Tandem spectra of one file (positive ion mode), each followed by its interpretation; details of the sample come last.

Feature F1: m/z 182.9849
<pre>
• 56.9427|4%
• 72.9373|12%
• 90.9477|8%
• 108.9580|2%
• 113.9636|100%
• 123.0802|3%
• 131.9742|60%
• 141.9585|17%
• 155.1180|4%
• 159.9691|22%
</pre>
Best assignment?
Likely inorganic or metal-containing ion. Observed at 111 s.

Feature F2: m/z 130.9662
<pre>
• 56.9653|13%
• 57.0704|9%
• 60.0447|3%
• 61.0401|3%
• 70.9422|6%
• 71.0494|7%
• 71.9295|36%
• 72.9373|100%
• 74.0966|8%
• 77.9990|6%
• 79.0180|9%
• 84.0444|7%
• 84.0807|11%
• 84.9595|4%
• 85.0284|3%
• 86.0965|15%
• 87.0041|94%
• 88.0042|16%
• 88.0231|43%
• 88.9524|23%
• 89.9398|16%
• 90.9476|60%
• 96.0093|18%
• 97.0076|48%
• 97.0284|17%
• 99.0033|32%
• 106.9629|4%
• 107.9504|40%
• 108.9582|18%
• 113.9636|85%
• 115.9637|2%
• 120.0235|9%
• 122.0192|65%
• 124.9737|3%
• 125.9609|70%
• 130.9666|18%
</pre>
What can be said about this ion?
Probably not a sample metabolite as such: iron adduct ion, FeC2H5NO2+. Observed at 111 s.

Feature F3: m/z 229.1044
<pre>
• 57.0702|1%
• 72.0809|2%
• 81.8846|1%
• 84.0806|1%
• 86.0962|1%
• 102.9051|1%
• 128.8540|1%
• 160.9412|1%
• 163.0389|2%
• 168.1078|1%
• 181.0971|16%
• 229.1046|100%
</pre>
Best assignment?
Composition C9H18NaO5+; not identified further. This ion alone may not settle the call. Observed at 118 s.

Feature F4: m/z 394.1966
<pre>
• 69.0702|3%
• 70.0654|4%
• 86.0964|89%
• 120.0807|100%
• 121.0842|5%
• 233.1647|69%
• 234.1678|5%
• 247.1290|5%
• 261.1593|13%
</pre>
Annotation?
Tentatively Ile-Phe-Asp, CCC(C)C(N)C(=O)NC(Cc1ccccc1)C(=O)NC(CC(=O)O)C(=O)O or a related isomer (C19H27N3O6, [M+H]+). Class: Carboxylic acids and derivatives. Observed at 123 s.
Candidates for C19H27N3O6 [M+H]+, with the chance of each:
Ile-Phe-Asp, CCC(C)C(N)C(=O)NC(Cc1ccccc1)C(=O)NC(CC(=O)O)C(=O)O (51%)
Leu-Phe-Asp, CC(C)CC(N)C(=O)NC(Cc1ccccc1)C(=O)NC(CC(=O)O)C(=O)O (9%)
not listed (40%)
Fragment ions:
261.1593: C15H21N2O2+
247.1290: C10H19N2O5+
233.1647: C14H21N2O+
120.0807: C8H10N+
86.0964: C5H12N+

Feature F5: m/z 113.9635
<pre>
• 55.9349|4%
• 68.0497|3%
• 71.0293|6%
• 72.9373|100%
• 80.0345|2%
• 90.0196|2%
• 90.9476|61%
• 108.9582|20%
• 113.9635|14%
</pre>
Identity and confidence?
Probably not a sample metabolite as such: iron adduct ion, FeC2H4NO+. Observed at 125 s.

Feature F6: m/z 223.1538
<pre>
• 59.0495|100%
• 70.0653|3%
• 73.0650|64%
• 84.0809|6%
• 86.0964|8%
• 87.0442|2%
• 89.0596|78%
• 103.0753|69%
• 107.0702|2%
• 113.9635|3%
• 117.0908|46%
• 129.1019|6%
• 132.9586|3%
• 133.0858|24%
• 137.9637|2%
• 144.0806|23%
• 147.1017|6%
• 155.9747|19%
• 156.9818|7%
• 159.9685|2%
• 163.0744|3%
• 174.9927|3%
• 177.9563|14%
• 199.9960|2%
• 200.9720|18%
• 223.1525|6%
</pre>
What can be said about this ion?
Ion C10H23O5+, likely [M+H]+ of C10H22O5; structure open. Class: Organooxygen compounds. Observed at 127 s.
Candidates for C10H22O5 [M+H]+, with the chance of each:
Tetraglyme, COCCOCCOCCOCCOC (30%)
3,6,9,12-Tetraoxatetradecan-1-ol, CCOCCOCCOCCOCCO (3%)
not listed (67%)
Fragment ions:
223.1525: precursor
147.1017: C7H15O3+
133.0858: C6H13O3+
117.0908: C6H13O2+
103.0753: C5H11O2+
89.0596: C4H9O2+
73.0650: C4H9O+
59.0495: C3H7O+

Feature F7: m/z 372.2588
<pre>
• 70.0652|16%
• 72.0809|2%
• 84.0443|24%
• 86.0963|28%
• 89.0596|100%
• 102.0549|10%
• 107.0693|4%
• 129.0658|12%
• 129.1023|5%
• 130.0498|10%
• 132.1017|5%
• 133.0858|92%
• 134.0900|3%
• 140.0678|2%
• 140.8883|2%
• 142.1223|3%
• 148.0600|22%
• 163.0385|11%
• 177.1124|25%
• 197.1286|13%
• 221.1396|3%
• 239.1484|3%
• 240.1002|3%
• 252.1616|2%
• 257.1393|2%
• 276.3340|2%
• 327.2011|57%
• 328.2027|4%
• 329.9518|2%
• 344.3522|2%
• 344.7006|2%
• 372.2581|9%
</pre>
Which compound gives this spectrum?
Ion formula probably C16H38NO8+. Class: Organooxygen compounds. Observed at 130 s.
Fragment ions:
372.2581: precursor
327.2011: C14H31O8+
177.1124: C8H17O4+
133.0858: C6H13O3+
89.0596: C4H9O2+

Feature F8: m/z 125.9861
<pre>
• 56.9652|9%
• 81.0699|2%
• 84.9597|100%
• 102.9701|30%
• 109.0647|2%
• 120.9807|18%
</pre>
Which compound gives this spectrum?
Probably not a sample metabolite as such: calcium adduct ion, CaC3H4NO2+. Observed at 131 s.

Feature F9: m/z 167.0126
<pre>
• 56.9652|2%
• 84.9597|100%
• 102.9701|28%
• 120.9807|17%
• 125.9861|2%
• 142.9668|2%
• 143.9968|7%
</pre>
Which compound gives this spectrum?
Likely inorganic or metal-containing ion. Observed at 132 s.

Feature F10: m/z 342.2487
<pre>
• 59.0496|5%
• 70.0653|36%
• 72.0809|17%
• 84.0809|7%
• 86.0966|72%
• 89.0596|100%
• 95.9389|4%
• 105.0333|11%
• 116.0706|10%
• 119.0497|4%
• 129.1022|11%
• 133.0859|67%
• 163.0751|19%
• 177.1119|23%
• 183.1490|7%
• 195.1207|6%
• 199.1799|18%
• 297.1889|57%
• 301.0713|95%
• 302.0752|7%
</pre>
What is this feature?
Ion formula probably C15H36NO7+. This scan alone may not settle the call. Observed at 136 s.
Fragment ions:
177.1119: C8H17O4+
163.0751: C10H11O2+
133.0859: C6H13O3+
119.0497: C8H7O+
105.0333: C7H5O+
89.0596: C4H9O2+
59.0496: C3H7O+

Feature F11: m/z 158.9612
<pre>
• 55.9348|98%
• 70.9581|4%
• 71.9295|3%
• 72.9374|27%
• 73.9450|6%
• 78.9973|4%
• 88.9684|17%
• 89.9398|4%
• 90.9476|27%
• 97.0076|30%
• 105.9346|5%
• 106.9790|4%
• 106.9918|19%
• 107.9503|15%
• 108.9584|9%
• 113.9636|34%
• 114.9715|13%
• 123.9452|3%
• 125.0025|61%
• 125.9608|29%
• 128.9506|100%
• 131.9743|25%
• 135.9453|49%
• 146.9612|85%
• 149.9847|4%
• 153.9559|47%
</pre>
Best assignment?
Likely inorganic or metal-containing ion. Observed at 137 s.

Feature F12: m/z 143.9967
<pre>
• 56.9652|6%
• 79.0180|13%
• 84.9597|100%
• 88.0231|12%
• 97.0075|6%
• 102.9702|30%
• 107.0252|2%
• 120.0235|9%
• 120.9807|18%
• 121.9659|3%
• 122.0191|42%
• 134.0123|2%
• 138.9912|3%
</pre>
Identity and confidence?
Likely inorganic or metal-containing ion. This scan alone may not settle the call. Observed at 138 s.

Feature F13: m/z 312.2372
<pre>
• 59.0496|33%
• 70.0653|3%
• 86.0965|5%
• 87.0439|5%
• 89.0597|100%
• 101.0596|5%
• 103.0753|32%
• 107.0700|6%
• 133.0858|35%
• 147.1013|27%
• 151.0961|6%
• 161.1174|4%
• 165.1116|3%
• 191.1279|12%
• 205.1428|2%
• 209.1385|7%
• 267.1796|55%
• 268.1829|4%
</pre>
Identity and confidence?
Ion C14H34NO6+, likely [M+NH4]+ of C14H30O6; structure open. This scan alone may not settle the call. Observed at 140 s.
Fragment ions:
267.1796: C12H27O6+
209.1385: C9H21O5+
161.1174: C8H17O3+
151.0961: C6H15O4+
147.1013: C7H15O3+
133.0858: C6H13O3+
107.0700: C4H11O3+
103.0753: C5H11O2+
101.0596: C5H9O2+
89.0597: C4H9O2+
87.0439: C4H7O2+
59.0496: C3H7O+

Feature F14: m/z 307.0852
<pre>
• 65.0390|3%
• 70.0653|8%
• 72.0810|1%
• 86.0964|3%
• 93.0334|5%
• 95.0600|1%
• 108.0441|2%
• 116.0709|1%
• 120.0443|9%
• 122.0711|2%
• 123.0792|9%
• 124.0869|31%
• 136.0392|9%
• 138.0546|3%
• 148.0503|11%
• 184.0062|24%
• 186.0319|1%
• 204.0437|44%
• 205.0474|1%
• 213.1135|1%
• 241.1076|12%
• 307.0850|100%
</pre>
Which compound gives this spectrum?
[M+H]+ of C13H14N4O3S, probably Cc1cc(C)nc(NS(=O)(=O)c2ccc(NC=O)cc2)n1. Class: Benzene and substituted derivatives. Observed at 142 s.
Candidates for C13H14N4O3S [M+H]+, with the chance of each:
Cc1cc(C)nc(NS(=O)(=O)c2ccc(NC=O)cc2)n1 (73%)
not listed (27%)
Fragment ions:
307.0850: precursor
241.1076: C13H13N4O+
204.0437: C6H10N3O3S+
184.0062: C7H6NO3S+ (*S(=O)(=O)c1ccc(NC=O)cc1)
148.0503: C7H6N3O+
138.0546: C7H8NO2+
136.0392: C7H6NO2+
124.0869: C6H10N3+ (*Nc1nc(C)cc(C)n1)
123.0792: C6H9N3+•
122.0711: C6H8N3+ (*Nc1nc(C)cc(C)n1)
120.0443: C7H6NO+ (*c1ccc(NC=O)cc1)
93.0334: C6H5O+
70.0653: C4H8N+
65.0390: C5H5+

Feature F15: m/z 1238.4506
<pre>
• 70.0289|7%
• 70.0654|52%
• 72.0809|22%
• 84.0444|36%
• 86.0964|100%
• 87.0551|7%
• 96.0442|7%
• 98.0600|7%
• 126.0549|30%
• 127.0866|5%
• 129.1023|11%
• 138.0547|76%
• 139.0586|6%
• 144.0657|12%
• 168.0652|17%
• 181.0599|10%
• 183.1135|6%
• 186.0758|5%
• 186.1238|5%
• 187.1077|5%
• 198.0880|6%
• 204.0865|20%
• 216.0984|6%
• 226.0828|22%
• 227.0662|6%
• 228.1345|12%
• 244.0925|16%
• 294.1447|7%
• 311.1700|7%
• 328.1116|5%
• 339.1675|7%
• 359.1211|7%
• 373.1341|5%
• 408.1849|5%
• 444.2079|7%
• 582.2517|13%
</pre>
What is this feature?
Low-mass fragments fit 144.0657 C6H10NO3+, 138.0547 C7H8NO2+, 129.1023 C6H13N2O+, 127.0866 C6H11N2O+, 126.0549 C6H8NO2+, 98.0600 C5H8NO+, 96.0442 C5H6NO+, 87.0551 C3H7N2O+, 86.0964 C5H12N+, 84.0444 C4H6NO+, 72.0809 C4H10N+, 70.0654 C4H8N+, 70.0289 C3H4NO+. No formula scored well. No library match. Observed at 144 s.

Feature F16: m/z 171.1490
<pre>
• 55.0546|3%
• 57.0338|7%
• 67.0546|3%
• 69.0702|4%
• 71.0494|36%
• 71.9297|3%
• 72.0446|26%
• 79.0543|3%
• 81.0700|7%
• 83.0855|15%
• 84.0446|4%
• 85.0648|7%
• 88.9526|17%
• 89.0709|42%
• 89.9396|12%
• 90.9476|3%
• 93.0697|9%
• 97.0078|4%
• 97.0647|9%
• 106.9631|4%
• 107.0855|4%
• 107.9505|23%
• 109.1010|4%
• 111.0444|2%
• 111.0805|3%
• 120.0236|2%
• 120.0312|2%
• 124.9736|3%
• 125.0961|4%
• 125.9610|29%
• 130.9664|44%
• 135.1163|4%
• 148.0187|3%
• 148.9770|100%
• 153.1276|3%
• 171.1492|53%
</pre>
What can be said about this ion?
Ion formula probably C9H19N2O+. Some main peaks are unassigned, so the spectrum may be mixed. Observed at 145 s.

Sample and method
Source: Homo sapiens
Acquired on: Q Exactive
Time: 12:00 h
Material: saliva
Extract: 80% methanol
Data set: SEED - Saliva Dataset
